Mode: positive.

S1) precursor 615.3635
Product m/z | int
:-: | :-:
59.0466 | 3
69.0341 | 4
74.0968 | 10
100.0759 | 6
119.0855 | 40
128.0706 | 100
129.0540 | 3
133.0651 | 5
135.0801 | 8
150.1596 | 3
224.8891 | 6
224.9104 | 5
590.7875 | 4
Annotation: Ranked ion formulas (unconfirmed): C34H51N2O8+ 0.55. Under C34H51N2O8+: main product ions: 135.0801 C9H11O+, 133.0651 C9H9O+, 128.0706 C6H10NO2+, 119.0855 C9H11+, 100.0759 C5H10NO+, 74.0968 C4H12N+, 69.0341 C4H5O+. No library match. RT 5.1 min.

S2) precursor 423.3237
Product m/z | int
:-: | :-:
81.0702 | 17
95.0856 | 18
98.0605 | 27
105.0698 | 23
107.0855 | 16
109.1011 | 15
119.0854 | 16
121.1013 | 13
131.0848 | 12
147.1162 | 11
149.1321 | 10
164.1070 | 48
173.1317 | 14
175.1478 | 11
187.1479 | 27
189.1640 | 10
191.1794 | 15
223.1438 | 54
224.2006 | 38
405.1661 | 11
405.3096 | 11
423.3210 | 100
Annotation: Fragments with one fitting formula: 164.1070 C10H14NO+, 149.1321 C11H17+, 121.1013 C9H13+, 119.0854 C9H11+, 109.1011 C8H13+, 107.0855 C8H11+, 105.0698 C8H9+, 98.0605 C5H8NO+, 95.0856 C7H11+, 81.0702 C6H9+. No formula scored well. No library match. RT 5.2 min.

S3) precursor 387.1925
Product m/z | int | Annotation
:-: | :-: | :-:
55.0548 | 4 | 
57.0703 | 15 | C4H9+
71.0496 | 15 | C4H7O+
74.0970 | 6 | C4H12N+
83.0495 | 33 | C5H7O+
101.0596 | 13 | C5H9O2+
102.0097 | 4 | 
143.0855 | 4 | 
163.9375 | 4 | 
169.0759 | 8 | C11H9N2+
175.0154 | 100 | 
219.1741 | 17 | C15H23O+ loss of C6H4N2O4
227.0467 | 6 | 
231.0770 | 15 | C12H11N2O3+ loss of C9H16O2
275.0677 | 23 | 
331.1294 | 95 | C17H19N2O5+ loss of C4H8
Annotation: Tentative composition C21H27N2O5+. RT 5.2 min.

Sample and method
Species: Bacillus subtilis
MS platform: Q Exactive HF
Preparation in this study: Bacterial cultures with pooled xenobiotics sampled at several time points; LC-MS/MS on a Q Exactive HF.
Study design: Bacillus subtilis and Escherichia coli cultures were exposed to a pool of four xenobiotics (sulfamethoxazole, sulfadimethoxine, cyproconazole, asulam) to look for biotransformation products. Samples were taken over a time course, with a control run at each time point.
This injection: time: time point 0; method: Q Exactive HF
Study: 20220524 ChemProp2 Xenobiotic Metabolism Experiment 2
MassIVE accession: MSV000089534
